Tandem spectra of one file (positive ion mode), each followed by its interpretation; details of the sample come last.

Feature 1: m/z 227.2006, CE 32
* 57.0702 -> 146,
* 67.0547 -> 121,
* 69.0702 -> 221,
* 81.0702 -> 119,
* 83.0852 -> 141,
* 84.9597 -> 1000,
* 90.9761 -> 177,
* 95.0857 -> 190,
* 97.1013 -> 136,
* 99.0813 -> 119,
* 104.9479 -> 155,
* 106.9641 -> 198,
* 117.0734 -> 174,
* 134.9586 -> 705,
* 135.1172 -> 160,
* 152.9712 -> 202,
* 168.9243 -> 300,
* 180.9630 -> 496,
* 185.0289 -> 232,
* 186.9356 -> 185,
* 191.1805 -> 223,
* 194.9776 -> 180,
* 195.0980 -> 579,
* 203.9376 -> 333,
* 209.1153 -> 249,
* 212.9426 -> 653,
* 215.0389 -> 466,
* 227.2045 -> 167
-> Best ion formula, uncertain: C14H27O2+. The call may need more than this one scan. Some main peaks are unassigned, so the spectrum may be mixed. The spectrum may be mixed. Retention 921 s.

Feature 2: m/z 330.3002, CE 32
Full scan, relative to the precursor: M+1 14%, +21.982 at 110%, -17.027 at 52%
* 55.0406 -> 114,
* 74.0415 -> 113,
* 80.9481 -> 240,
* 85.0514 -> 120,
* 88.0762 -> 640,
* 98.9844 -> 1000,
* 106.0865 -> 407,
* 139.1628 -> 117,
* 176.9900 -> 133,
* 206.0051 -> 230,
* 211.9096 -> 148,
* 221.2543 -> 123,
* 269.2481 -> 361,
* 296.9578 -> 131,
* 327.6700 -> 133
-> Fragments with one fitting formula: 106.0865 C4H12NO2+, 88.0762 C4H10NO+. Retention 921 s.

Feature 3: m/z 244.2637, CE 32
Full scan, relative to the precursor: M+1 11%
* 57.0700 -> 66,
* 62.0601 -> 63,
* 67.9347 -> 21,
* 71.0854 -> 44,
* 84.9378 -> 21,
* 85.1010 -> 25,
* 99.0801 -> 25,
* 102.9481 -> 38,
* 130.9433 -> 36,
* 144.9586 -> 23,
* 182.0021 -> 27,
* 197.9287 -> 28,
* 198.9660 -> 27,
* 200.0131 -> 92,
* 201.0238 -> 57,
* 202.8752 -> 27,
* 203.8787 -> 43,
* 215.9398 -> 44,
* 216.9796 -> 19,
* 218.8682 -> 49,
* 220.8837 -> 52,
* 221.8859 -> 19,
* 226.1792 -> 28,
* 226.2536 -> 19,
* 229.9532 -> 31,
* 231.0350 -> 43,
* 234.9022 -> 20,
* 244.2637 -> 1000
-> Likely formula C15H33NO ([M+H]+, ion C15H34NO+). Retention 922 s.

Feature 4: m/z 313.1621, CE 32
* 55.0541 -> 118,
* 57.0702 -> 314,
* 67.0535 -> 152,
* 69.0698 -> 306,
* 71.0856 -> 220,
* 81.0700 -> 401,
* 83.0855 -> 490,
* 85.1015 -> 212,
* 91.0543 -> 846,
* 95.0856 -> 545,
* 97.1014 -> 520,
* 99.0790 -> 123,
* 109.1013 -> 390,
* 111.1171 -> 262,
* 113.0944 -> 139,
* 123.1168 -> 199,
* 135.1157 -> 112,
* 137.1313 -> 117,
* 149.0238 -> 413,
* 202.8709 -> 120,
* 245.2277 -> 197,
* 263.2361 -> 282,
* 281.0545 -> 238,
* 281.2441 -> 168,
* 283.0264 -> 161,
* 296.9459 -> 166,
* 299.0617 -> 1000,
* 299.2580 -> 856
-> Fragments with one fitting formula: 123.1168 C9H15+, 111.1171 C8H15+, 109.1013 C8H13+, 97.1014 C7H13+, 95.0856 C7H11+, 91.0543 C7H7+, 85.1015 C6H13+, 83.0855 C6H11+, 81.0700 C6H9+, 71.0856 C5H11+, 69.0698 C5H9+, 57.0702 C4H9+, 55.0541 C4H7+. The spectrum may be mixed. Retention 922 s.

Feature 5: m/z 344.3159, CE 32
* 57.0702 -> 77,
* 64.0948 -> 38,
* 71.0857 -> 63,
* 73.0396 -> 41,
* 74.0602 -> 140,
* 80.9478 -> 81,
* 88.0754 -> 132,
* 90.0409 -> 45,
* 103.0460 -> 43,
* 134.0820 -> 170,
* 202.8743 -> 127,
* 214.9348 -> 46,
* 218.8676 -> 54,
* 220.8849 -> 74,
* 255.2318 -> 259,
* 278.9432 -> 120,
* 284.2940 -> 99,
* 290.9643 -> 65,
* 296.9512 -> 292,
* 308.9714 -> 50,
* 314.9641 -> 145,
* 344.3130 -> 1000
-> Losses from the precursor: C2H4O2 to 284.2940. Fragments with one fitting formula: 88.0754 C4H10NO+, 74.0602 C3H8NO+, 73.0396 C2H5N2O+, 71.0857 C5H11+, 57.0702 C4H9+. The spectrum may be mixed. Retention 923 s.

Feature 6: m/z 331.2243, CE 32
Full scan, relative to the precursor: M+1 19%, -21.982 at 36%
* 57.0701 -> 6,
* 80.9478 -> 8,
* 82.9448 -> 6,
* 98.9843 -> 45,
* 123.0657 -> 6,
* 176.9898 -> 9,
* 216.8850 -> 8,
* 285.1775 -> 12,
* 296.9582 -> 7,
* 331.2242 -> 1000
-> Best ion formula, uncertain: C19H32NaO3+. This ion alone may not settle the call. Retention 923 s.

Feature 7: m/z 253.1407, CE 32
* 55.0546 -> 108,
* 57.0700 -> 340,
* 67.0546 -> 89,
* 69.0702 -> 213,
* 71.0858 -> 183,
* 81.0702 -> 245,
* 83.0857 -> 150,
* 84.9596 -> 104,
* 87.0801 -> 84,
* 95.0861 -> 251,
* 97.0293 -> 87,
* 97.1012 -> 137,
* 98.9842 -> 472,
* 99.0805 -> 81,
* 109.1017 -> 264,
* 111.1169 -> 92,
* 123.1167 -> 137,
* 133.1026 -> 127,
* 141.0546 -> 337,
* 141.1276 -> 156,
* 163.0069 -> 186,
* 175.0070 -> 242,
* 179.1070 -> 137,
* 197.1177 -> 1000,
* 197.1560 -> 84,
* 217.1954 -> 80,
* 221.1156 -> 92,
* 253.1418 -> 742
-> Best ion formula, uncertain: C12H22NaO4+. Confidence 0.64. The spectrum may be mixed. Retention 924 s.
Peaks: 253.1418 C12H22NaO4+ (precursor); 221.1156 C11H18NaO3+; 197.1177 C11H17O3+; 179.1070 C11H15O2+; 141.1276 C9H17O+; 141.0546 C7H9O3+; 123.1167 C9H15+; 111.1169 C8H15+; 109.1017 C8H13+; 99.0805 C6H11O+; 97.1012 C7H13+; 97.0293 C5H5O2+; 95.0861 C7H11+; 87.0801 C5H11O+; 83.0857 C6H11+; 81.0702 C6H9+; 71.0858 C5H11+; 69.0702 C5H9+; 67.0546 C5H7+; 57.0700 C4H9+; 55.0546 C4H7+
Chance of each structure for C12H22O4 [M+Na]+: Dodecanedioic acid, O=C(O)CCCCCCCCCCC(=O)O (37%); not listed (63%)

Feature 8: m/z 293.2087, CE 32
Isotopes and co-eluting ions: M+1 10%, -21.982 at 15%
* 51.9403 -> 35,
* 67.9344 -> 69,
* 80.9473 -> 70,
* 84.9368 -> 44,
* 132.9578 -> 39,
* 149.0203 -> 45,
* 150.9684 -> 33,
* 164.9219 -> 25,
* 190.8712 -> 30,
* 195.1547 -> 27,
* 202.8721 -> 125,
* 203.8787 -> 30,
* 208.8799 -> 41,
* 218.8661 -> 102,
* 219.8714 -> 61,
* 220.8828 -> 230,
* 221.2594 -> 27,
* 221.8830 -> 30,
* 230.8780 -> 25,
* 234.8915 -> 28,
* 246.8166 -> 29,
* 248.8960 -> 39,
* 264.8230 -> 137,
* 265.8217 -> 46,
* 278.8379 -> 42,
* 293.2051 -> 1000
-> Reads as inorganic or metal-containing ion. Confidence 0.80. Retention 925 s.

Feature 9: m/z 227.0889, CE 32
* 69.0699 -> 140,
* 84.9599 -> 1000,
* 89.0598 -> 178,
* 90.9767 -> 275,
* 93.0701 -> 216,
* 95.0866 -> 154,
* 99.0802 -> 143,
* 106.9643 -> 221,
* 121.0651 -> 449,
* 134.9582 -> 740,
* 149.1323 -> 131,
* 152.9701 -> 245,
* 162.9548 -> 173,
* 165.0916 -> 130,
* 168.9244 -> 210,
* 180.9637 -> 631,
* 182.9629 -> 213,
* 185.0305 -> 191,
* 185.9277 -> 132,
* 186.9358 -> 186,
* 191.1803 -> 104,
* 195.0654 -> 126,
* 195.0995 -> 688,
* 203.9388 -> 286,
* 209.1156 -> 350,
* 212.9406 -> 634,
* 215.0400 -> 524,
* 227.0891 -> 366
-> Best ion formula, uncertain: C9H16NaO5+. The call may need more than this one scan. Some main peaks are unassigned, so the spectrum may be mixed. The spectrum may be mixed. Retention 925 s.

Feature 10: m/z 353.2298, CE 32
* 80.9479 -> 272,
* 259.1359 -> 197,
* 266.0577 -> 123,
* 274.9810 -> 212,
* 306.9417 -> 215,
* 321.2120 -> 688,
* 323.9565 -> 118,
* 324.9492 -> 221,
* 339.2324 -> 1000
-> Best ion formula, uncertain: C18H34NaO5+. This ion alone may not settle the call. Some main peaks are unassigned, so the spectrum may be mixed. The spectrum may be mixed. Retention 926 s.

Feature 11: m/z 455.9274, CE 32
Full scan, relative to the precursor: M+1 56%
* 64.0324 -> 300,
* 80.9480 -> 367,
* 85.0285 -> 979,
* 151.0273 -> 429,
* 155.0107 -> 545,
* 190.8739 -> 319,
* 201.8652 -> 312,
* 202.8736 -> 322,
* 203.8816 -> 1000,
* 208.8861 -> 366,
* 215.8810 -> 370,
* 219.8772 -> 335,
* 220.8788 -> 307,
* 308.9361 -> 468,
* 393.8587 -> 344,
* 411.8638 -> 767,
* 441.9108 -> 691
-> Reads as inorganic or metal-containing ion. Confidence 0.80. Retention 926 s.

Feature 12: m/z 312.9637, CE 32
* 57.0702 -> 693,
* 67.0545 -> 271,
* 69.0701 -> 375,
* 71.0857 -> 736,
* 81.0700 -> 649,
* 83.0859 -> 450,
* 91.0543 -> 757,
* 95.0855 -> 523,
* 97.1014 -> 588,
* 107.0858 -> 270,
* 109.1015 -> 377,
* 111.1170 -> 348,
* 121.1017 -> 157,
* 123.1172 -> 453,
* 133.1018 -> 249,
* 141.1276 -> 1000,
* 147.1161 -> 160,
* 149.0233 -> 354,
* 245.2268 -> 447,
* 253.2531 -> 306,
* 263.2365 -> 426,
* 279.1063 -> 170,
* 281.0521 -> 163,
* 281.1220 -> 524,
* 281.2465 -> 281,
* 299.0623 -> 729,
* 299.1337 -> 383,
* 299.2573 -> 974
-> Fragments with one fitting formula: 111.1170 C8H15+, 109.1015 C8H13+, 107.0858 C8H11+, 97.1014 C7H13+, 95.0855 C7H11+, 91.0543 C7H7+, 83.0859 C6H11+, 81.0700 C6H9+, 71.0857 C5H11+, 69.0701 C5H9+, 67.0545 C5H7+, 57.0702 C4H9+. The spectrum may be mixed. Retention 926 s.

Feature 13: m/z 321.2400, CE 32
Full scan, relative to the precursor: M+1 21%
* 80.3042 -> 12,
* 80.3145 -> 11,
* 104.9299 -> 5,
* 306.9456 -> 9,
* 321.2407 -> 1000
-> Best ion formula, uncertain: C18H34NaO3+. A better scan would help confirm this. Retention 926 s.

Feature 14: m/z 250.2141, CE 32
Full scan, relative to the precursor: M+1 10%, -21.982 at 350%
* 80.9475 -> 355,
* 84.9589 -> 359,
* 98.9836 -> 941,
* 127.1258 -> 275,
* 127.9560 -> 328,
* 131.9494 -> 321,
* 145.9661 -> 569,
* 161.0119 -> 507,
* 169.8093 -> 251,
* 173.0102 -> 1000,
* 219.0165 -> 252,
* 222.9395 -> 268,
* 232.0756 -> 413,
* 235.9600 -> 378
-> The ion is C14H29NNaO+. This ion alone may not settle the call. Some main peaks are unassigned, so the spectrum may be mixed. Retention 927 s.

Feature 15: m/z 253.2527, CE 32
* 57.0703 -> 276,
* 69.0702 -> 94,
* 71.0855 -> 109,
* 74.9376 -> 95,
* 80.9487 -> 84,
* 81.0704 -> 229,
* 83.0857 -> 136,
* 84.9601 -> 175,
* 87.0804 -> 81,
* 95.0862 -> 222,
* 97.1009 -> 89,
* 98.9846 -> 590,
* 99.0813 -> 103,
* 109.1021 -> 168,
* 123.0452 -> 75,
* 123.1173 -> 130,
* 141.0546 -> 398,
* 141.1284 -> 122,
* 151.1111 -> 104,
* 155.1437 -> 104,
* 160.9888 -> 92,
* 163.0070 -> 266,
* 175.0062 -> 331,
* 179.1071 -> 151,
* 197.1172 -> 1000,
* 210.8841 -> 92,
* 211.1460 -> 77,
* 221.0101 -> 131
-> The ion is C17H33O+. A better scan would help confirm this. Some main peaks are unassigned, so the spectrum may be mixed. The spectrum may be mixed. Retention 927 s.

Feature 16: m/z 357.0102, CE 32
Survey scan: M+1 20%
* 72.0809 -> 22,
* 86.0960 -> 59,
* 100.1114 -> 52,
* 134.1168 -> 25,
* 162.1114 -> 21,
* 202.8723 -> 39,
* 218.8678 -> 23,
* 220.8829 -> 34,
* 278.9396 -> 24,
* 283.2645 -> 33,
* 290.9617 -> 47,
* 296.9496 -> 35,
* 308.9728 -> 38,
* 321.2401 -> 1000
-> Reads as inorganic or metal-containing ion. A better scan would help confirm this. Confidence 0.78. Retention 927 s.

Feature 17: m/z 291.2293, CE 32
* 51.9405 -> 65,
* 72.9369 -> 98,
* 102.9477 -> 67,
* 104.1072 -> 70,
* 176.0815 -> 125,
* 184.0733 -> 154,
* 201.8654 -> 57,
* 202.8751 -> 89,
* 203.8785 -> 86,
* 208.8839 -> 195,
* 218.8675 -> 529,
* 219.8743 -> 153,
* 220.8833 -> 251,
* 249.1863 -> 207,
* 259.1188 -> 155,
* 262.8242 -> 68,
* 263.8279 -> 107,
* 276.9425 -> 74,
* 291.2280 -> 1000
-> The ion is C17H32NaO2+. This ion alone may not settle the call. Some main peaks are unassigned, so the spectrum may be mixed. The spectrum may be mixed. Retention 927 s.

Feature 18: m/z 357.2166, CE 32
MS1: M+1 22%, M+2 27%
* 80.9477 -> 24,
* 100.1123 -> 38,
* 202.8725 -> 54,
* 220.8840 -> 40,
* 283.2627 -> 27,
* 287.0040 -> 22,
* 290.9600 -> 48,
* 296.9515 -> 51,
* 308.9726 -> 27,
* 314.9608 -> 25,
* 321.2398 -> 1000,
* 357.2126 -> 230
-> Best ion formula, uncertain: C18H35ClNaO3+. Confidence 0.82. Retention 928 s.
Peaks: 321.2398 C18H34NaO3+
Chance of each structure for C18H35ClO3 [M+Na]+: CCCCCCC(O)C(Cl)CCCCCCCCCC(=O)O (6%); CCCCCCC(Cl)C(O)CCCCCCCCCC(=O)O (3%); 9-Chloro-10-hydroxyoctadecanoic acid, CCCCCCCCC(O)C(Cl)CCCCCCCC(=O)O (3%); not listed (88%)

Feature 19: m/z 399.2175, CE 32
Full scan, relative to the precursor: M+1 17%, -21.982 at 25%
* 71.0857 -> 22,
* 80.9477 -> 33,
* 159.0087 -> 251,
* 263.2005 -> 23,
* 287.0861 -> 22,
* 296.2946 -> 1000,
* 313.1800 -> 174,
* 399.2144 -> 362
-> Best ion formula, uncertain: C19H36NaO5S+. A better scan would help confirm this. Some main peaks are unassigned, so the spectrum may be mixed. Retention 928 s.

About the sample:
MS platform: Thermo Q Exactive HF-X Orbitrap
Study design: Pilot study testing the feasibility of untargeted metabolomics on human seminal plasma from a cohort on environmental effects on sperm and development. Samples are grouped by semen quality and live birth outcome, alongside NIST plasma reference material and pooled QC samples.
Run type: pooled QC
Sample: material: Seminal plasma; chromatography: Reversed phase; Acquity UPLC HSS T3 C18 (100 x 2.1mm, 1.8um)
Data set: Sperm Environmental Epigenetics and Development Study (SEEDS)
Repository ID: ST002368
